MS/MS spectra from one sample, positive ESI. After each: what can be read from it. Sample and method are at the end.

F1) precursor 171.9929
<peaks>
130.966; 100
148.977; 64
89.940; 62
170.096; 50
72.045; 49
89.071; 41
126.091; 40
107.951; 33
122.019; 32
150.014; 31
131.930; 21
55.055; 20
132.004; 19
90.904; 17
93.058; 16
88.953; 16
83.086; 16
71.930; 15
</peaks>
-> Reads as inorganic or metal-containing ion. This scan alone may not settle the call. Confidence 0.78. RT 116 s.

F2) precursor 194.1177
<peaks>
194.117; 100 = C11H16NO2+ precursor
135.044; 91 = C8H7O2+ (loss of C3H9N)
58.066; 24 = C3H8N+
154.942; 21
172.953; 16
107.049; 16 = C7H7O+ (loss of C4H9NO)
136.931; 15
93.070; 9 = C7H9+
81.034; 8 = C5H5O+
105.070; 8 = C8H9+ (loss of C3H7NO2)
136.047; 8
81.070; 8 = C6H9+
91.055; 7 = C7H7+
79.055; 7 = C6H7+
67.055; 7 = C5H7+
56.965; 7
170.914; 6
95.086; 6 = C7H11+ (loss of C4H5NO2)
</peaks>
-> Likely formula C11H15NO2 ([M+H]+, ion C11H16NO2+). Confidence 0.71. RT 116 s.

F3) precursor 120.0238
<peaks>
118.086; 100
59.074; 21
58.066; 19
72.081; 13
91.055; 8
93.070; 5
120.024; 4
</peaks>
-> Formula: undetermined. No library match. RT 116 s.

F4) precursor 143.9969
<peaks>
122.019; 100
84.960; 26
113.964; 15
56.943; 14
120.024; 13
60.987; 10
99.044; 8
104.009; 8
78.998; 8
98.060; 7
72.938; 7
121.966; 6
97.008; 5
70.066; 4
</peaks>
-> Formula: undetermined. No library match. RT 116 s.

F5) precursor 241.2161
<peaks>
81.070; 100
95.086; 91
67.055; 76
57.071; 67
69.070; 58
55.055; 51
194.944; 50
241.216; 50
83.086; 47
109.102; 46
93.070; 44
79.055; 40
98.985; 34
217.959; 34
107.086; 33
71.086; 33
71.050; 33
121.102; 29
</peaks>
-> By mass alone: 109.102 C8H13+, 95.086 C7H11+, 83.086 C6H11+, 81.070 C6H9+, 71.086 C5H11+, 71.050 C4H7O+, 69.070 C5H9+, 67.055 C5H7+, 57.071 C4H9+, 55.055 C4H7+. Formula: undetermined. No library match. RT 117 s.

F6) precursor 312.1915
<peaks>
312.192; 100 = C15H26N3O4+ precursor
91.055; 61 = C7H7+
110.071; 43 = C5H8N3+
95.086; 37 = C7H11+
57.071; 36 = C4H9+
70.066; 30 = C4H8N+
81.070; 28 = C6H9+
67.055; 26 = C5H7+
69.070; 23 = C5H9+
266.186; 23 = C14H24N3O2+ (loss of CH2O2)
71.086; 21 = C5H11+
288.927; 19
55.055; 19 = C4H7+
93.070; 18 = C7H9+
84.081; 17 = C5H10N+
79.055; 17 = C6H7+
221.165; 16 = C13H21N2O+ (loss of C2H5NO3)
149.023; 15 = C8H5O3+
</peaks>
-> Likely formula C15H25N3O4 ([M+H]+, ion C15H26N3O4+). This scan alone may not settle the call. Confidence 0.76. RT 117 s.

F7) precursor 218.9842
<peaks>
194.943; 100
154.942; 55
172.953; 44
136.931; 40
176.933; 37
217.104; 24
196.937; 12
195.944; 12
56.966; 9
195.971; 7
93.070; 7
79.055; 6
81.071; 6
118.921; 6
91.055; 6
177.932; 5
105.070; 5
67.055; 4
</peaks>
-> Reads as inorganic or metal-containing ion. Confidence 0.80. RT 117 s.

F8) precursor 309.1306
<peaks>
309.130; 100 = C11H21N2O8+ precursor
137.046; 10 = C4H9O5+
274.091; 9
121.028; 7 = C7H5O2+
84.045; 7 = C4H6NO+
70.066; 5 = C4H8N+
113.060; 5 = C6H9O2+
84.081; 4 = C5H10N+
197.044; 4
81.034; 4 = C5H5O+
167.034; 4 = C8H7O4+
67.055; 3 = C5H7+
130.050; 3 = C5H8NO3+
60.045; 3 = C2H6NO+
81.070; 3 = C6H9+
95.050; 3 = C6H7O+
69.070; 2 = C5H9+
232.081; 2 = C9H14NO6+ (loss of C2H7NO2)
</peaks>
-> Tentative composition C11H21N2O8+. Confidence 0.80. RT 118 s.
Possible structures (probability): 9% 5-N-Acetyl-2-deoxy-2,3-didehydro-neuraminic acid, CC(=O)NC1C(O)C=C(C(=O)O)OC1C(O)C(O)CO as [M+NH4]+; 7% CC(=O)NC1C(O)CC(O)(C(=O)O)OC1C(O)C(O)CN as [M+H]+; 84% not listed

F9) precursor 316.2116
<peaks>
316.211; 100 = C16H30NO5+ precursor
216.123; 58 = C10H18NO4+
159.065; 29 = C7H11O4+
99.044; 19 = C5H7O2+
84.081; 18 = C5H10N+
85.065; 17 = C5H9O+
176.091; 14 = C7H14NO4+
115.039; 14 = C5H7O3+
70.066; 14 = C4H8N+
102.092; 13 = C5H12NO+
81.070; 12 = C6H9+
57.071; 10 = C4H9+
217.126; 8
86.097; 7 = C5H12N+
179.034; 7
104.107; 6 = C5H14NO+
151.039; 5 = C8H7O3+
129.102; 5
</peaks>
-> Tentatively COC(=O)CCC(=O)OCCN1C(C)(C)CC(O)CC1(C)C (C16H29NO5, [M+H]+). Confidence 0.62. RT 118 s.
Possible structures for C16H29NO5 [M+H]+ (probability): 62% COC(=O)CCC(=O)OCCN1C(C)(C)CC(O)CC1(C)C; 38% not listed

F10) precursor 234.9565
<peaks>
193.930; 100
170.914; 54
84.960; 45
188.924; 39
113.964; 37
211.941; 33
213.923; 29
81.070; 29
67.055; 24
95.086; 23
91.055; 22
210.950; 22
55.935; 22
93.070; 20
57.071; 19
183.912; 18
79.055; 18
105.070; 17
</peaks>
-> Probably not a sample metabolite as such: iron adduct ion, FeC5H8N2O3Cl+. Confidence 0.73. RT 119 s.

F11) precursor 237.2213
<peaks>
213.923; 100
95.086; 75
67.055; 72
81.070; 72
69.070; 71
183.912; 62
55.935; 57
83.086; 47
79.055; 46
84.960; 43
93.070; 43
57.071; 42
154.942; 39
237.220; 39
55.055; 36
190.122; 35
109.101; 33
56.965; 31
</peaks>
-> By mass alone: 109.101 C8H13+, 95.086 C7H11+, 93.070 C7H9+, 83.086 C6H11+, 81.070 C6H9+, 79.055 C6H7+, 69.070 C5H9+, 67.055 C5H7+, 57.071 C4H9+, 55.055 C4H7+. Formula: undetermined. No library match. RT 119 s.

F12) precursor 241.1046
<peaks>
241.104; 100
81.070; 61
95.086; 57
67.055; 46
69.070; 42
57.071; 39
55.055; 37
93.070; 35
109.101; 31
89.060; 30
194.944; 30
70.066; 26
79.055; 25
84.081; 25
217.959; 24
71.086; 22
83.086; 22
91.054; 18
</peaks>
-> By mass alone: 109.101 C8H13+, 95.086 C7H11+, 91.054 C7H7+, 89.060 C4H9O2+, 84.081 C5H10N+, 83.086 C6H11+, 81.070 C6H9+, 79.055 C6H7+, 71.086 C5H11+, 70.066 C4H8N+, 69.070 C5H9+, 67.055 C5H7+, 57.071 C4H9+, 55.055 C4H7+. Often a marker: 91.054 (benzyl or tropylium), 89.060 (polyethylene glycol unit), 84.081 (lysine or pipecolate immonium); isomers are possible. Formula: undetermined. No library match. RT 120 s.

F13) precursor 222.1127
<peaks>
176.980; 100
222.112; 74 = C12H16NO3+ precursor
199.997; 74
91.055; 52 = C7H7+
58.066; 39 = C3H8N+
200.972; 36
119.049; 36 = C8H7O+
155.974; 35
174.985; 30
93.070; 28 = C7H9+
81.070; 25 = C6H9+
67.055; 25 = C5H7+
79.055; 23 = C6H7+
135.044; 23 = C8H7O2+ (loss of C4H9NO)
158.970; 21
178.123; 21 = C11H16NO+ (loss of CO2)
95.086; 20 = C7H11+
105.070; 20 = C8H9+
</peaks>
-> Tentative composition C12H16NO3+. This scan alone may not settle the call. Confidence 0.77. RT 121 s.

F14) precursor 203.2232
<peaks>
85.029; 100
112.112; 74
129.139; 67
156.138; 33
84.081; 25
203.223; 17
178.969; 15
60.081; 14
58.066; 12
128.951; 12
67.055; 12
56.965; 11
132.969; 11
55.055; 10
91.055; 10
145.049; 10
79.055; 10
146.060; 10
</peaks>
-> Ion formula C10H27N4+; adduct and structure open. Much of the strong signal is not assigned to this ion. RT 122 s.

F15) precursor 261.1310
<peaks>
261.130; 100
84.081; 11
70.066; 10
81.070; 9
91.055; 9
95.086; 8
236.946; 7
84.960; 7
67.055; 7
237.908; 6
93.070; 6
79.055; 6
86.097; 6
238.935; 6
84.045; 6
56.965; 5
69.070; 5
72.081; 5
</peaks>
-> By mass alone: 95.086 C7H11+, 93.070 C7H9+, 91.055 C7H7+, 86.097 C5H12N+, 84.081 C5H10N+, 84.045 C4H6NO+, 81.070 C6H9+, 79.055 C6H7+, 72.081 C4H10N+, 70.066 C4H8N+, 69.070 C5H9+, 67.055 C5H7+. Often a marker: 91.055 (benzyl or tropylium), 86.097 (leucine or isoleucine immonium), 84.081 (lysine or pipecolate immonium); isomers are possible. Formula: undetermined. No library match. RT 122 s.

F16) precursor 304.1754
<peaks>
113.060; 100 = C6H9O2+
70.066; 19
69.034; 11 = C4H5O+
84.081; 9
110.071; 9
86.097; 7
72.081; 7
84.045; 6
114.063; 6
137.046; 5 = C4H9O5+
120.081; 5
129.102; 5
67.055; 4 = C5H7+
</peaks>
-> Tentatively C=C(C)C(=O)OCCOCCOCCOC(=O)C(=C)C (C14H22O6, [M+NH4]+). Confidence 0.55. RT 122 s.
Possible structures for C14H22O6 [M+NH4]+ (probability): 55% C=C(C)C(=O)OCCOCCOCCOC(=O)C(=C)C; 45% not listed

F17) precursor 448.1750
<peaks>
70.066; 100 = C4H8N+
123.081; 98 = C8H11O+
179.048; 71
76.022; 70 = C2H6NS+
84.045; 57 = C4H6NO+
301.121; 54 = C13H21N2O4S+
173.063; 47 = C8H13O2S+
84.081; 43 = C5H10N+
86.097; 33 = C5H12N+
95.086; 32 = C7H11+
141.091; 31 = C8H13O2+
145.061; 31 = C5H9N2O3+
373.141; 30
162.022; 29 = C5H8NO3S+
319.131; 28 = C16H19N2O5+
110.072; 23 = C5H8N3+
129.102; 22 = C6H13N2O+
72.081; 21 = C4H10N+
</peaks>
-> Tentative composition C18H30N3O8S+. Confidence 0.53. RT 122 s.

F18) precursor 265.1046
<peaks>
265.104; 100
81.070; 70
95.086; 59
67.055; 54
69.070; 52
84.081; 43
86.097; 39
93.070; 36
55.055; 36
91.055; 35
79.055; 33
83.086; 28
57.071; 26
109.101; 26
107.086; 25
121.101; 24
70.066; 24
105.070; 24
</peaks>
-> By mass alone: 121.101 C9H13+, 109.101 C8H13+, 107.086 C8H11+, 105.070 C8H9+, 95.086 C7H11+, 93.070 C7H9+, 91.055 C7H7+, 86.097 C5H12N+, 84.081 C5H10N+, 83.086 C6H11+, 81.070 C6H9+, 79.055 C6H7+, 70.066 C4H8N+, 69.070 C5H9+, 67.055 C5H7+, 57.071 C4H9+, 55.055 C4H7+. Often a marker: 91.055 (benzyl or tropylium), 86.097 (leucine or isoleucine immonium), 84.081 (lysine or pipecolate immonium); isomers are possible. Formula: undetermined. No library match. RT 123 s.

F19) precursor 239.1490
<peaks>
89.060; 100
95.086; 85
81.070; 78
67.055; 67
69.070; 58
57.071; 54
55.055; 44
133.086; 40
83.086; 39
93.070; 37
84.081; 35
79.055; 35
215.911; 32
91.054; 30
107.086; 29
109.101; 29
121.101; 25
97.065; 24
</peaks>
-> By mass alone: 89.060 C4H9O2+, 84.081 C5H10N+, 67.055 C5H7+, 57.071 C4H9+, 55.055 C4H7+. Often a marker: 89.060 (polyethylene glycol unit), 84.081 (lysine or pipecolate immonium); isomers are possible. Formula: undetermined. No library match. RT 123 s.

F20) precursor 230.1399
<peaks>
230.140; 100 = C11H20NO4+ precursor
70.066; 76
142.086; 53
105.070; 35 = C8H9+
81.070; 27 = C6H9+
67.055; 27 = C5H7+
86.097; 24
69.071; 20 = C5H9+
128.951; 19
91.055; 19 = C7H7+
60.081; 18
148.087; 18
56.965; 18
95.086; 17 = C7H11+
79.055; 16 = C6H7+
72.081; 16
85.029; 15 = C4H5O2+
55.055; 14 = C4H7+
</peaks>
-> Tentative composition C11H20NO4+. Confidence 0.83. RT 123 s.

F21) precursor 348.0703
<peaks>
136.062; 100
70.066; 17 = C4H8N+
84.081; 10 = C5H10N+
97.029; 8 = C5H5O2+
348.069; 7 = C10H15N5O7P+ precursor
86.097; 6 = C5H12N+
129.102; 5 = C6H13N2O+
137.066; 5
110.071; 4 = C5H8N3+
</peaks>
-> [M+H]+ of C10H14N5O7P, probably adenosine 5'-monophosphate, Nc1ncnc2c1ncn2C1OC(COP(=O)(O)O)C(O)C1O. Likely class: Purine nucleotides. Confidence 0.78. RT 123 s.
Possible structures for C10H14N5O7P [M+H]+ (probability): 78% adenosine 5'-monophosphate, Nc1ncnc2c1ncn2C1OC(COP(=O)(O)O)C(O)C1O; 3% 2'-Adenylic acid, Nc1ncnc2c1ncn2C1OC(CO)C(O)C1OP(=O)(O)O; 19% not listed

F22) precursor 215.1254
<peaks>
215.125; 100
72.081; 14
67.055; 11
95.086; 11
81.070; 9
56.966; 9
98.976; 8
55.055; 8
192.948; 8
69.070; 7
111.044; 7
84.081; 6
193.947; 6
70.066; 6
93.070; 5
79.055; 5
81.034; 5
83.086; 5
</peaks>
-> By mass alone: 84.081 C5H10N+, 72.081 C4H10N+, 70.066 C4H8N+. Often a marker: 84.081 (lysine or pipecolate immonium), 70.066 (proline immonium); isomers are possible. Formula: undetermined. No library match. RT 124 s.

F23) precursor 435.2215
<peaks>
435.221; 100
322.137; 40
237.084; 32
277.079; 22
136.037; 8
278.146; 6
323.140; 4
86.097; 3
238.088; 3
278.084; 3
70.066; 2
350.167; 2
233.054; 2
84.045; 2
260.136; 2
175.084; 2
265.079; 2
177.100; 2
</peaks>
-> By mass alone: 86.097 C5H12N+, 84.045 C4H6NO+, 70.066 C4H8N+. Formula: undetermined. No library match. RT 124 s.

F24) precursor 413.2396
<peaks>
74.061; 100 = C3H8NO+
86.097; 74 = C5H12N+
369.212; 69
70.066; 58 = C4H8N+
282.144; 29
256.129; 24 = C11H18N3O4+
395.228; 20
171.113; 18 = C8H15N2O2+
199.107; 17 = C9H15N2O3+
181.097; 17 = C9H13N2O2+
370.216; 15
413.236; 15 = C19H33N4O6+ precursor
98.060; 14 = C5H8NO+
151.086; 8 = C8H11N2O+
84.045; 8 = C4H6NO+
221.092; 8 = C11H13N2O3+
126.055; 7 = C6H8NO2+
155.081; 7 = C7H11N2O2+
</peaks>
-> Tentative composition C19H33N4O6+. Confidence 0.59. RT 125 s.

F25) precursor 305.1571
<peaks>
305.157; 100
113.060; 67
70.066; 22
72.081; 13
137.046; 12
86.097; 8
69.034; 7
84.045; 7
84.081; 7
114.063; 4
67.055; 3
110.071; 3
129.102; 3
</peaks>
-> By mass alone: 113.060 C6H9O2+, 86.097 C5H12N+, 84.081 C5H10N+, 84.045 C4H6NO+, 72.081 C4H10N+, 70.066 C4H8N+, 69.034 C4H5O+. Often a marker: 70.066 (proline immonium); isomers are possible. Formula: undetermined. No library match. RT 125 s.

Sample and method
Mass spectrometer: Q Exactive
Study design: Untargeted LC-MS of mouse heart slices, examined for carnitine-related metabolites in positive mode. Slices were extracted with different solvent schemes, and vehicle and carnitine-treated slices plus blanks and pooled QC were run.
This injection: method: C8 column, positive mode, Q Exactive; run type: pooled QC
Project: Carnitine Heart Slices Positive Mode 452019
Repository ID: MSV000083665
